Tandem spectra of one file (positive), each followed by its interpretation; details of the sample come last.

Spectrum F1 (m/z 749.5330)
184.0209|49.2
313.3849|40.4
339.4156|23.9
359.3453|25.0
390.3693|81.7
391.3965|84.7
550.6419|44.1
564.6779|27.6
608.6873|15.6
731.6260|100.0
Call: Tentative composition C40H78O10P+. A better scan would help confirm this. Much of the strong signal is not assigned to this ion. tR 47.0 min.

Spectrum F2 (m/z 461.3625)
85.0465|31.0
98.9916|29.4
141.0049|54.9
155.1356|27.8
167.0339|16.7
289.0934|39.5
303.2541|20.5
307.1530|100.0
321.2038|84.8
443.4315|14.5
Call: Composition C29H49O4+; not identified further. A better scan would help confirm this. Much of the strong signal is not assigned to this ion. tR 47.1 min.

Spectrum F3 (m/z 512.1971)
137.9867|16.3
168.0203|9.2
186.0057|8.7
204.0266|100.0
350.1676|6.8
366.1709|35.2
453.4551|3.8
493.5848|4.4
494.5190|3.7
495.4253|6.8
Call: Tentatively globo-H, CC(=O)NC1C(O)OC(CO)C(O)C1OC1OC(CO)C(O)C(O)C1OC1OC(C)C(O)C(O)C1O or a related isomer (C20H35NO15, [M+H-H2O]+). Likely class: Organooxygen compounds. A better scan would help confirm this. Estimated probability 0.52. tR 47.1 min.
Peaks: m/z 204.0266 C7H8O7+•
Candidates for C20H35NO15 [M+H-H2O]+, with the chance of each: globo-H, CC(=O)NC1C(O)OC(CO)C(O)C1OC1OC(CO)C(O)C(O)C1OC1OC(C)C(O)C(O)C1O: 28%; Glycan Le-X Trisaccharide, CC(=O)NC1C(O)OC(CO)C(OC2OC(CO)C(O)C(O)C2O)C1OC1OC(C)C(O)C(O)C1O: 7%; Glycan Le-A Trisaccharide, CC(=O)NC1C(O)OC(CO)C(OC2OC(C)C(O)C(O)C2O)C1OC1OC(CO)C(O)C(O)C1O: 5%; other: 60%

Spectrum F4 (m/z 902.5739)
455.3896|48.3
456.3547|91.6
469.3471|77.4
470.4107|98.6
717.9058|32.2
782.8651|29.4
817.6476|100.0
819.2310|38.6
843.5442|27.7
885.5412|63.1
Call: Composition C47H85NO13P+; not identified further. Another ion of the same compound would help confirm this. tR 47.2 min.

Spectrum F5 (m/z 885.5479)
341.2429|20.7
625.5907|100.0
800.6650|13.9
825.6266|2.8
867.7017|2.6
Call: Likely formula C47H81O13P ([M+H]+, ion C47H82O13P+). Likely class: Glycerophospholipids. A better scan would help confirm this. Estimated probability 0.92. tR 47.3 min.
Peaks: m/z 625.5907 C43H77O2+

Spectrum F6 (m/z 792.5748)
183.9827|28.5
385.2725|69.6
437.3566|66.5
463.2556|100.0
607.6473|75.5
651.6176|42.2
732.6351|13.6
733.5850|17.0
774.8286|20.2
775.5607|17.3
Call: Tentative composition C42H83NO10P+. tR 47.4 min.

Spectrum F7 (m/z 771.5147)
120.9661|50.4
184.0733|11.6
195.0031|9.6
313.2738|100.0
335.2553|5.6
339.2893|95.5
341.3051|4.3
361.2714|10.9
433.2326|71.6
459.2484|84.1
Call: Tentative composition C40H77NaO10P+. tR 47.2 min.
Peaks: m/z 459.2484 C21H41NaO7P+; m/z 433.2326 C19H39NaO7P+; m/z 361.2714 C21H38NaO3+; m/z 341.3051 C21H41O3+; m/z 339.2893 C21H39O3+; m/z 335.2553 C19H36NaO3+; m/z 313.2738 C19H37O3+; m/z 195.0031 C3H9NaO6P+; m/z 184.0733 C9H12O4+•

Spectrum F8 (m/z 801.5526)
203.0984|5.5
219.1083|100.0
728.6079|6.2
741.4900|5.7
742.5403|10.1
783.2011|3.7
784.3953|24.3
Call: Tentative composition C48H73N4O6+. Another ion of the same compound would help confirm this. Estimated probability 0.73. tR 47.5 min.
Peaks: m/z 219.1083 C7H15N4O4+

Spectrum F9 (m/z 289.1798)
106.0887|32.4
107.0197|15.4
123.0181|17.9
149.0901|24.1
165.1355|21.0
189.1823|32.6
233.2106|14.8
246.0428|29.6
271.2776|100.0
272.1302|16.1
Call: Tentative composition C18H25O3+. A better scan would help confirm this. Much of the strong signal is not assigned to this ion. tR 47.4 min.

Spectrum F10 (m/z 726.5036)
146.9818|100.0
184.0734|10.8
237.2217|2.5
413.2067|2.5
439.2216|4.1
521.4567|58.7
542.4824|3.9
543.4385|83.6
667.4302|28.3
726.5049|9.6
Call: Likely formula C38H74NO8P ([M+Na]+, ion C38H74NNaO8P+). Likely class: Glycerophospholipids. Estimated probability 0.87. tR 47.2 min.
Peaks: m/z 726.5049 precursor; m/z 667.4302 C35H65NaO8P+ (loss of C3H9N); m/z 543.4385 C33H60NaO4+ (loss of C5H14NO4P); m/z 521.4567 C33H61O4+; m/z 439.2216 C21H37NaO6P+; m/z 146.9818 C2H5NaO4P+

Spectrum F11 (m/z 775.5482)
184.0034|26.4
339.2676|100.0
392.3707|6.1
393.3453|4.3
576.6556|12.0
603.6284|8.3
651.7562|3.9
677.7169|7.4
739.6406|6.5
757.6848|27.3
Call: Tentative composition C42H80O10P+. A better scan would help confirm this. Estimated probability 0.72. tR 47.5 min.
Peaks: m/z 339.2676 C24H35O+

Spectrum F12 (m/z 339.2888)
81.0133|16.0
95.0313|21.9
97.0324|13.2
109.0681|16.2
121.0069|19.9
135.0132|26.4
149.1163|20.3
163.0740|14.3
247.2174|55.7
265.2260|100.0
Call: Composition C21H39O3+; not identified further. A better scan would help confirm this. Much of the strong signal is not assigned to this ion. tR 47.6 min.

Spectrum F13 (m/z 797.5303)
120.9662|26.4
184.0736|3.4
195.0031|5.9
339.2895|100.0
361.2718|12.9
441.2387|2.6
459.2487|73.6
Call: Tentative composition C42H79NaO10P+. tR 47.5 min.
Peaks: m/z 459.2487 C21H41NaO7P+; m/z 361.2718 C21H38NaO3+; m/z 339.2895 C21H39O3+; m/z 195.0031 C3H9NaO6P+

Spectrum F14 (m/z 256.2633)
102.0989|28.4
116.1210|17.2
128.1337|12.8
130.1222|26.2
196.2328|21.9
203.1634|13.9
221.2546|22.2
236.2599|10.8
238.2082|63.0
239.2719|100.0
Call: Tentative composition C16H34NO+. tR 47.5 min.

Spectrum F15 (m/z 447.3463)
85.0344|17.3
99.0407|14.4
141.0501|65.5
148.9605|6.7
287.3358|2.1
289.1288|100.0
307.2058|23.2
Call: Tentative composition C28H47O4+. A better scan would help confirm this. Much of the strong signal is not assigned to this ion. tR 47.1 min.

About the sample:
Source: Homo sapiens
Mass spectrometer: LTQ Orbitrap Velos
Time: 12 hours
Material: Calu-3 2B4 cells
Treatment: icMERS-CoV infection
Method: lipidomics, positive mode
Data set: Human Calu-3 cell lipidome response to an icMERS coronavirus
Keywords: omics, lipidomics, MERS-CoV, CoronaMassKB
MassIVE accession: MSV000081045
